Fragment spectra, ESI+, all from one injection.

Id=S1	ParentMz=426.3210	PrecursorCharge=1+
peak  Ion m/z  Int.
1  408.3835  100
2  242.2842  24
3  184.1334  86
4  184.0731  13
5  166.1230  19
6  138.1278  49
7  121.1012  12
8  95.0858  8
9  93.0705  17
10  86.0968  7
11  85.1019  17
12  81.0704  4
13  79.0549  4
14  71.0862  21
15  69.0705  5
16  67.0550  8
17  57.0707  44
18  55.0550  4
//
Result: Ion formula C24H44NO5+; adduct and structure open. A better scan would help confirm this. RT 8.8 min.
Peak formulas, by exact mass: 55.0550: C4H7+; 57.0707: C4H9+; 67.0550: C5H7+; 69.0705: C5H9+; 71.0862: C5H11+; 79.0549: C6H7+; 81.0704: C6H9+; 85.1019: C6H13+; 86.0968: C5H12N+; 93.0705: C7H9+; 95.0858: C7H11+; 121.1012: C9H13+; 138.1278: C9H16N+; 166.1230: C10H16NO+; 184.1334: C10H18NO2+; 242.2842: C16H36N+

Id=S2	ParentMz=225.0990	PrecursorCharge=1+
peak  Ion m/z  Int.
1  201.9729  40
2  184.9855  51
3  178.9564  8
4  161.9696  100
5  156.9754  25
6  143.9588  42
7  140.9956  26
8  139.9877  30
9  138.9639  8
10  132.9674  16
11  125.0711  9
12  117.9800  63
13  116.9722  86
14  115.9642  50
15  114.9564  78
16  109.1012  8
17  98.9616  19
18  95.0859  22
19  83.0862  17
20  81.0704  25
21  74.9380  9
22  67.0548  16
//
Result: Likely inorganic or metal-containing ion. A better scan would help confirm this. RT 8.8 min.

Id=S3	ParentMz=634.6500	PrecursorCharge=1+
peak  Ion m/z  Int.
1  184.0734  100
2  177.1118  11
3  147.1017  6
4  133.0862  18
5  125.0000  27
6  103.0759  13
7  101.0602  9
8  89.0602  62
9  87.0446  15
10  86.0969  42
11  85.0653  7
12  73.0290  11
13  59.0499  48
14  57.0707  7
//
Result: By mass alone: 89.0602 C4H9O2+, 87.0446 C4H7O2+, 86.0969 C5H12N+, 73.0290 C3H5O2+, 59.0499 C3H7O+, 57.0707 C4H9+. No formula scored well. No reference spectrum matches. RT 8.8 min.

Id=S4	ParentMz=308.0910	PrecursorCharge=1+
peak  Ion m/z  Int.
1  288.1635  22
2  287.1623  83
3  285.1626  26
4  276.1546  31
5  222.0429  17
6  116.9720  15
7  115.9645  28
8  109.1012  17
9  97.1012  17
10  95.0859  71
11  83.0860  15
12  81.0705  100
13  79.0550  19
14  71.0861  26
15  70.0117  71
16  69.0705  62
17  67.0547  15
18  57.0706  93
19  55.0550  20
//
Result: By mass alone: 97.1012 C7H13+, 95.0859 C7H11+, 83.0860 C6H11+, 81.0705 C6H9+, 79.0550 C6H7+, 71.0861 C5H11+, 69.0705 C5H9+, 67.0547 C5H7+, 57.0706 C4H9+, 55.0550 C4H7+. No formula scored well. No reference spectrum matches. RT 8.8 min.

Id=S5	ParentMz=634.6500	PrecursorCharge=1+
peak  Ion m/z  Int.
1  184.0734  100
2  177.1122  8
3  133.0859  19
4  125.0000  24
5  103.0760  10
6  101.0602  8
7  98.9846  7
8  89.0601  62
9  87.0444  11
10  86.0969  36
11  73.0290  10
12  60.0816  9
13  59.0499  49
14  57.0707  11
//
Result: By mass alone: 89.0601 C4H9O2+, 87.0444 C4H7O2+, 86.0969 C5H12N+, 73.0290 C3H5O2+, 60.0816 C3H10N+, 59.0499 C3H7O+, 57.0707 C4H9+. No formula scored well. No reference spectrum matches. RT 8.9 min.

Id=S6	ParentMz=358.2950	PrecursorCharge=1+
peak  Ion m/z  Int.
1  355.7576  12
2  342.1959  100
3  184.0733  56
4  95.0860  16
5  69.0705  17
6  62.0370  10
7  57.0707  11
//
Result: By mass alone: 95.0860 C7H11+, 69.0705 C5H9+, 57.0707 C4H9+. No formula scored well. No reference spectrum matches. RT 8.8 min.

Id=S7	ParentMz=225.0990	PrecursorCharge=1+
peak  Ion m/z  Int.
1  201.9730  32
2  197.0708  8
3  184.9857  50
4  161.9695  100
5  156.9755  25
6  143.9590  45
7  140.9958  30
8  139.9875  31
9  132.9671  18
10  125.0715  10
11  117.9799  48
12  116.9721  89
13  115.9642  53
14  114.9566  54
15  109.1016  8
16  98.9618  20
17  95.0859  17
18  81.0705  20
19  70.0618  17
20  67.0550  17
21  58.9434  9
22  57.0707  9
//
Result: Likely inorganic or metal-containing ion. A better scan would help confirm this. RT 8.8 min.

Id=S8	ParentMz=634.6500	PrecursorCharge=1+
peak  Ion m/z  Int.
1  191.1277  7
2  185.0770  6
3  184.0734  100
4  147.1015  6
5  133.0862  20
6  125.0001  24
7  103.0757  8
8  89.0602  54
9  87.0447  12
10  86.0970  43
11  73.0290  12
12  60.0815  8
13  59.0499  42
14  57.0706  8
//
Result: By mass alone: 89.0602 C4H9O2+, 87.0447 C4H7O2+, 86.0970 C5H12N+, 73.0290 C3H5O2+, 60.0815 C3H10N+, 59.0499 C3H7O+, 57.0706 C4H9+. No formula scored well. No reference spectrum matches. RT 8.8 min.

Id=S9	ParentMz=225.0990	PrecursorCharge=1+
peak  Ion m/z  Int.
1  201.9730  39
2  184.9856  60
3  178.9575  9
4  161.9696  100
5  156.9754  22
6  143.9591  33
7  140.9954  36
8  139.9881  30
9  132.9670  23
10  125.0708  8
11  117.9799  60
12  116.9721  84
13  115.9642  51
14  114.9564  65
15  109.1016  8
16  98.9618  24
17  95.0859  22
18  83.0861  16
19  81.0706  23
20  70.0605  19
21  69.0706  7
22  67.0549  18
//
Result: Likely inorganic or metal-containing ion. A better scan would help confirm this. RT 8.8 min.

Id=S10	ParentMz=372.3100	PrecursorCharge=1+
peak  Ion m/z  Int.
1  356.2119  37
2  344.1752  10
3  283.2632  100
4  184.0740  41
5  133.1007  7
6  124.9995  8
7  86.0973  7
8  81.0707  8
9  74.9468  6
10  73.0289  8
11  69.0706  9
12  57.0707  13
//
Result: By mass alone: 86.0973 C5H12N+, 81.0707 C6H9+, 73.0289 C3H5O2+, 69.0706 C5H9+, 57.0707 C4H9+. No formula scored well. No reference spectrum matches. RT 8.8 min.

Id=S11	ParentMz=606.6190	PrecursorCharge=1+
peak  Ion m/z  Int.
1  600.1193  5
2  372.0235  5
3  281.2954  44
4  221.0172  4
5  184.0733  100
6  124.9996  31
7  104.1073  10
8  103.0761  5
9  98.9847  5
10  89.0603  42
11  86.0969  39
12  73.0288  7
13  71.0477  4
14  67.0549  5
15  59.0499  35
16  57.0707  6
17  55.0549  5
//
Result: By mass alone: 104.1073 C5H14NO+, 89.0603 C4H9O2+, 86.0969 C5H12N+, 73.0288 C3H5O2+, 59.0499 C3H7O+, 57.0707 C4H9+, 55.0549 C4H7+. No formula scored well. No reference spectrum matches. RT 8.8 min.

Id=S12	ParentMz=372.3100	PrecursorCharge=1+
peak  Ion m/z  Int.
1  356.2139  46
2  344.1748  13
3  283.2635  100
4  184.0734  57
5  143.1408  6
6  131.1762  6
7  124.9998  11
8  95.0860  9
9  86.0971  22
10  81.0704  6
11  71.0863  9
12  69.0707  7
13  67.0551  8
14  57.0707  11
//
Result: By mass alone: 95.0860 C7H11+, 86.0971 C5H12N+, 81.0704 C6H9+, 71.0863 C5H11+, 69.0707 C5H9+, 67.0551 C5H7+, 57.0707 C4H9+. No formula scored well. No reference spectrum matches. RT 8.9 min.

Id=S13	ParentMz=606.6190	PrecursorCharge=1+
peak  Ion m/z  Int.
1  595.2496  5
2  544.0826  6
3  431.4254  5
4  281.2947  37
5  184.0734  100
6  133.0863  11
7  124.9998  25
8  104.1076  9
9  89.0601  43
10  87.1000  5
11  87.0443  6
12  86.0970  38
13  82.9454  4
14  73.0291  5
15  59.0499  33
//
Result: By mass alone: 104.1076 C5H14NO+, 89.0601 C4H9O2+, 87.0443 C4H7O2+, 86.0970 C5H12N+, 73.0291 C3H5O2+, 59.0499 C3H7O+. No formula scored well. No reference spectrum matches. RT 8.9 min.

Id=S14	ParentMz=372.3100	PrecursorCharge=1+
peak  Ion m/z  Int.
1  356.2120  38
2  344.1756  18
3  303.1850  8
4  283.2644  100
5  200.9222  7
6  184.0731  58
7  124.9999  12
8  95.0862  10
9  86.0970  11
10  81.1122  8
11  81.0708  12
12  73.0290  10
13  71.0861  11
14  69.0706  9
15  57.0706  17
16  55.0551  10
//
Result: By mass alone: 95.0862 C7H11+, 86.0970 C5H12N+, 81.0708 C6H9+, 73.0290 C3H5O2+, 71.0861 C5H11+, 69.0706 C5H9+, 57.0706 C4H9+, 55.0551 C4H7+. No formula scored well. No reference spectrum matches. RT 8.8 min.

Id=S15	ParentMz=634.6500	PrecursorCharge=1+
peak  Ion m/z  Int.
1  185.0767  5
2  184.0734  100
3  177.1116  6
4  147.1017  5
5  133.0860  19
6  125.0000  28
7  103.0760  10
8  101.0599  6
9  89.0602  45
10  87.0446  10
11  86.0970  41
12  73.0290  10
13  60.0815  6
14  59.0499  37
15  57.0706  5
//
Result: By mass alone: 89.0602 C4H9O2+, 87.0446 C4H7O2+, 86.0970 C5H12N+, 73.0290 C3H5O2+, 60.0815 C3H10N+, 59.0499 C3H7O+, 57.0706 C4H9+. No formula scored well. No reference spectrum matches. RT 8.8 min.

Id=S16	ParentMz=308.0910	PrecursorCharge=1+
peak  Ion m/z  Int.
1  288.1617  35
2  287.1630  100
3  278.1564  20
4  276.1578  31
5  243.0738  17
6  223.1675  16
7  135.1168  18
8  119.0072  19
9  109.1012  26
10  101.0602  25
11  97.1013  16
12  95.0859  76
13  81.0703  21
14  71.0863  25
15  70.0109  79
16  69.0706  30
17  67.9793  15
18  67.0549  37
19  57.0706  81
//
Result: By mass alone: 97.1013 C7H13+, 95.0859 C7H11+, 81.0703 C6H9+, 71.0863 C5H11+, 69.0706 C5H9+, 67.0549 C5H7+, 57.0706 C4H9+. No formula scored well. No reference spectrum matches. RT 8.8 min.

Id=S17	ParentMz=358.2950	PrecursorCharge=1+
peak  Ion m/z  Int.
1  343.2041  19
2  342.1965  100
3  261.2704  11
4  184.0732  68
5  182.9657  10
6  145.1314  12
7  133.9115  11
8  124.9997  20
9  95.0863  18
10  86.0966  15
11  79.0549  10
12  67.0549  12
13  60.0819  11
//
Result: By mass alone: 95.0863 C7H11+, 86.0966 C5H12N+, 79.0549 C6H7+, 67.0549 C5H7+, 60.0819 C3H10N+. No formula scored well. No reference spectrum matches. RT 8.9 min.

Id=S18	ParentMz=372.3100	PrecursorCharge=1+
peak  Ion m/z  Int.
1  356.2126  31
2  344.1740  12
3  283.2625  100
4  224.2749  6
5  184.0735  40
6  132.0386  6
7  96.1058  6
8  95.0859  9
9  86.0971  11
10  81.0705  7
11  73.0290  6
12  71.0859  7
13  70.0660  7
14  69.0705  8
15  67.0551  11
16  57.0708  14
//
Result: By mass alone: 95.0859 C7H11+, 86.0971 C5H12N+, 81.0705 C6H9+, 73.0290 C3H5O2+, 71.0859 C5H11+, 70.0660 C4H8N+, 69.0705 C5H9+, 67.0551 C5H7+, 57.0708 C4H9+. No formula scored well. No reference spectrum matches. RT 8.8 min.

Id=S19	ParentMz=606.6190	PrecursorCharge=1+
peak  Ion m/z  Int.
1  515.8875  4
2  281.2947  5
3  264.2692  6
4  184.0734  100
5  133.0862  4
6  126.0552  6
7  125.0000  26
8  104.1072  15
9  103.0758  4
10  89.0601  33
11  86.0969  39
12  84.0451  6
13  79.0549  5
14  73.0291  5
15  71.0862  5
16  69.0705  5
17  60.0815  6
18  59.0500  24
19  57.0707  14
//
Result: By mass alone: 104.1072 C5H14NO+, 89.0601 C4H9O2+, 86.0969 C5H12N+, 84.0451 C4H6NO+, 60.0815 C3H10N+, 59.0500 C3H7O+, 57.0707 C4H9+. No formula scored well. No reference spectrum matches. RT 8.8 min.

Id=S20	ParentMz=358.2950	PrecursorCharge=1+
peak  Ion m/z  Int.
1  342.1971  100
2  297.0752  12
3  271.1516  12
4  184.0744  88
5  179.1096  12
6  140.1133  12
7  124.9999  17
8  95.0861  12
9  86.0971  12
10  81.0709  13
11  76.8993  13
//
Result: By mass alone: 95.0861 C7H11+, 86.0971 C5H12N+, 81.0709 C6H9+. No formula scored well. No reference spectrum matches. RT 8.8 min.

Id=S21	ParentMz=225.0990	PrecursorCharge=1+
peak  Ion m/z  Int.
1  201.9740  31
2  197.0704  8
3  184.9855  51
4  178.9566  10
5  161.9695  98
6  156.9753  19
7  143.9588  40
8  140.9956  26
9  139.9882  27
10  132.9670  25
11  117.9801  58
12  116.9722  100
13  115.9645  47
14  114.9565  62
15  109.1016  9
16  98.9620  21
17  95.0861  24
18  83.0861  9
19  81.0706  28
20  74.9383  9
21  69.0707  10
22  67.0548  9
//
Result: Likely inorganic or metal-containing ion. A better scan would help confirm this. RT 8.8 min.

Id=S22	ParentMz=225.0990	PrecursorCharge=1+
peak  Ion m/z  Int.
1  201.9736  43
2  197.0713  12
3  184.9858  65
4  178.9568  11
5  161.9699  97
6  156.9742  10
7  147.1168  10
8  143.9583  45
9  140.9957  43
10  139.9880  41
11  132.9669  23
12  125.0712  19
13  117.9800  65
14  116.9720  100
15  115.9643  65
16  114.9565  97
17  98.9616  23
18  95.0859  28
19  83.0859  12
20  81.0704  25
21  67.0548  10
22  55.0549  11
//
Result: Likely inorganic or metal-containing ion. A better scan would help confirm this. RT 8.9 min.

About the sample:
Organism: Papio
MS platform: Q Exactive
Preparation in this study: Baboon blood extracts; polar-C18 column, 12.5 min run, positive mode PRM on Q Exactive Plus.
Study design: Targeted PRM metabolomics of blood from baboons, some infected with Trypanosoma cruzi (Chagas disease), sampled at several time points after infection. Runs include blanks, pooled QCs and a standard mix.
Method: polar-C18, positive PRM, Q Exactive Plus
Material: blood
Study: Massive UTEP BB Pos PRM 04192019
